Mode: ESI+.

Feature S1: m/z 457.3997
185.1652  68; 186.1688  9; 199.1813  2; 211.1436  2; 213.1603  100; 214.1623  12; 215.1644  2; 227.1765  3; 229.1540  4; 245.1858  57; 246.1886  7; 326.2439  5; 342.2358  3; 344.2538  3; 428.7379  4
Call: Formula candidates: C26H53N2O4+ (score 0.27, explains 69%). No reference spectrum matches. tR 5.4 min.

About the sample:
Organism: Sorangium cellulosum
MS platform: maXis 4G
Study design: Method development for SPL-MS2, a data acquisition approach for LC-MS2 of myxobacterial extracts, compared with standard auto-MS2. Two Sorangium cellulosum strains were grown in several media, and extracts pooled from three biological replicates were measured in technical triplicate, together with medium blanks.
Strain: So ceGT47
Medium: A medium
Method: SPL-MS2
Extract: culture extract
Study: Sorangium cellulosum So ce38 and So ceGT47, various media, auto-MS2 and SPL-MS2
